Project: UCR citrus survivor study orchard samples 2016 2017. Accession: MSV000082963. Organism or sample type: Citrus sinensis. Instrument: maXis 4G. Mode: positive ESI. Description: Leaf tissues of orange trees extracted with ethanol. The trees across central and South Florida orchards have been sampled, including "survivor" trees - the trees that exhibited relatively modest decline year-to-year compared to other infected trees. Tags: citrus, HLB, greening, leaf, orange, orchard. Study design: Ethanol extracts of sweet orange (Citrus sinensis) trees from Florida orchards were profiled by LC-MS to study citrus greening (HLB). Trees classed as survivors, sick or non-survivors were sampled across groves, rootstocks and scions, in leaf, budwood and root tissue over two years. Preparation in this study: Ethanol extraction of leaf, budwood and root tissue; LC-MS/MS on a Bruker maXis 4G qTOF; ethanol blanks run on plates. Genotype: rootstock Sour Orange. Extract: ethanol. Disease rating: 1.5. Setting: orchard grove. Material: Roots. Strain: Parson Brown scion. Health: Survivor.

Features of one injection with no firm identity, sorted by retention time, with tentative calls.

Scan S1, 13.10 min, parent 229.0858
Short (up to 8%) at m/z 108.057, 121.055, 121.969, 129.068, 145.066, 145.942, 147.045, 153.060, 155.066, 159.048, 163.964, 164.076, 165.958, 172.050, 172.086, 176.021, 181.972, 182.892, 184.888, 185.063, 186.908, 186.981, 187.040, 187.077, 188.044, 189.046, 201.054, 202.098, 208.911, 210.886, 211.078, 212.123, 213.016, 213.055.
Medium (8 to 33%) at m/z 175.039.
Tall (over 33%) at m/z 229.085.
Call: Ion formula C14H13O3+; adduct and structure open.

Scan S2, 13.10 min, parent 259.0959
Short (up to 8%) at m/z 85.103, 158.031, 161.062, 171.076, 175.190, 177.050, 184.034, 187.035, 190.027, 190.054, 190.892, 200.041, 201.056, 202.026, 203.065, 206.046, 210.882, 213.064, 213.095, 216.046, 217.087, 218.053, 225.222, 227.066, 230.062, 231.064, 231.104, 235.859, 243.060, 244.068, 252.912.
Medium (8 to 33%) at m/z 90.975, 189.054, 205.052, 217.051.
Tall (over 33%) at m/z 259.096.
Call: Ion formula C15H15O4+; adduct and structure open.

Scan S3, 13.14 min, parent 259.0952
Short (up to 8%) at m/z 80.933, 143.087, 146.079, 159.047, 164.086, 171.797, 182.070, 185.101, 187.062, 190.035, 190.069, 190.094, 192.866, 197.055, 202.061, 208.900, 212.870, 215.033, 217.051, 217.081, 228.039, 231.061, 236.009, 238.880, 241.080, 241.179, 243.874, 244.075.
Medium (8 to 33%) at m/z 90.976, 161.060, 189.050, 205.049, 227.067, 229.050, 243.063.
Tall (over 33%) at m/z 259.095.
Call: Ion formula C15H15O4+; adduct and structure open. A better scan would help confirm this.

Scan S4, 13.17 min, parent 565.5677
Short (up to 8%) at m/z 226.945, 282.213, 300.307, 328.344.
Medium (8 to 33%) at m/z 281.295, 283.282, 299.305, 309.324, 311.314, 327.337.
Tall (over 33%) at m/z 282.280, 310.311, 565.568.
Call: Likely N-[2-(hexadecanoylamino)ethyl]octadecanamide, CCCCCCCCCCCCCCCCCC(=O)NCCNC(=O)CCCCCCCCCCCCCCC or a close isomer (C36H72N2O2, [M+H]+). (p = 0.72).
Chance of each structure for C36H72N2O2 [M+H]+: N-[2-(hexadecanoylamino)ethyl]octadecanamide, CCCCCCCCCCCCCCCCCC(=O)NCCNC(=O)CCCCCCCCCCCCCCC (72%); other (28%)
Peak formulas, by exact mass: m/z 281.295 C18H37N2+; m/z 282.280 C18H36NO+; m/z 299.305 C18H39N2O+; m/z 310.311 C20H40NO+; m/z 327.337 C20H43N2O+; m/z 565.568 C36H73N2O2+ (precursor)

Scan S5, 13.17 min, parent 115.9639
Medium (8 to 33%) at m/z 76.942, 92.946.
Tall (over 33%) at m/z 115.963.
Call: Likely inorganic or metal-containing ion. A better scan would help confirm this. (p = 0.78)

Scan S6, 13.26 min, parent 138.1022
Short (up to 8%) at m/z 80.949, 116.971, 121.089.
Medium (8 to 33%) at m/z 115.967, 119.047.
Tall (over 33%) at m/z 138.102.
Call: Ion C7H12N3+, likely [M+H]+ of C7H11N3; structure open.

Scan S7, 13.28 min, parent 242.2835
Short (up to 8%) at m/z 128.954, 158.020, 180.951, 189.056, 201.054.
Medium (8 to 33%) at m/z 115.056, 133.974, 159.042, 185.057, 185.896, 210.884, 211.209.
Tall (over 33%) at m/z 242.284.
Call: Tentative composition C16H36N+.

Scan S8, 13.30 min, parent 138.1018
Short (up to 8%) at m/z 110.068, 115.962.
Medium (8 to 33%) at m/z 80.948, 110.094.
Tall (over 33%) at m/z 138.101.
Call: Tentative composition C7H12N3+. A better scan would help confirm this.

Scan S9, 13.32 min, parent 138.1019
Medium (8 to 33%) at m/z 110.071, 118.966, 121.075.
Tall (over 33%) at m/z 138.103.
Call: Ion C7H12N3+, likely [M+H]+ of C7H11N3; structure open. (p = 0.81).
Chance of each structure for C7H11N3 [M+H]+: 1,2,3,4,6,7-hexahydropyrido[3,4-b]pyrazine, C1=C2NCCNC2=CNC1 (15%); 4-N-ethylpyridine-3,4-diamine, CCNc1ccncc1N (6%); 2-N-ethylpyridine-2,3-diamine, CCNc1ncccc1N (3%); other (76%)
Peak formulas, by exact mass: m/z 110.071 C5H8N3+; m/z 121.075 C7H9N2+; m/z 138.103 C7H12N3+ (precursor)

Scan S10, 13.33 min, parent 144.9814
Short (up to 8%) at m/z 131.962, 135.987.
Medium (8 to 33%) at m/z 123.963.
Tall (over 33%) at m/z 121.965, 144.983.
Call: Likely inorganic or metal-containing ion. (p = 0.80)

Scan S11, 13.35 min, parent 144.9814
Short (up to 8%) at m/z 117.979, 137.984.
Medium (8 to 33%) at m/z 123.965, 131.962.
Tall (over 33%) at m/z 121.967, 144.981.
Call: Likely inorganic or metal-containing ion. (p = 0.80)

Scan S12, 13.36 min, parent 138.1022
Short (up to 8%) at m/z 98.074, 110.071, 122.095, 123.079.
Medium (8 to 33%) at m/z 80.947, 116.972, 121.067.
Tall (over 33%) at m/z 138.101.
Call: Ion C7H12N3+, likely [M+H]+ of C7H11N3; structure open.

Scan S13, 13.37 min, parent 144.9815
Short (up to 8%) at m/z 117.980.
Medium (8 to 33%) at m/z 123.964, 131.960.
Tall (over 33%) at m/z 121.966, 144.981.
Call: Likely inorganic or metal-containing ion. (p = 0.80)

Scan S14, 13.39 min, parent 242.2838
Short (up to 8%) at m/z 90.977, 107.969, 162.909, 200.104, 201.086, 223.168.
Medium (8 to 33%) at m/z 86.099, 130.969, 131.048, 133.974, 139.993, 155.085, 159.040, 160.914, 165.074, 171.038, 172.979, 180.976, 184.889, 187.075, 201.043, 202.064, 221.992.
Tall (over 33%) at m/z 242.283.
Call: Ion formula C16H36N+; adduct and structure open.

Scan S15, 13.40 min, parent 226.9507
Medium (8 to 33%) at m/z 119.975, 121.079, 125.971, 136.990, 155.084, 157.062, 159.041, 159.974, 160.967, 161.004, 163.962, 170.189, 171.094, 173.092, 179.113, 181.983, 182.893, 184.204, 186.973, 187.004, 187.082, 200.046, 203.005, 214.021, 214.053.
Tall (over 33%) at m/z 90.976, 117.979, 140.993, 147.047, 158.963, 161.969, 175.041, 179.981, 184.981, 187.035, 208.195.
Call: Likely inorganic or metal-containing ion. A better scan would help confirm this. (p = 0.78)
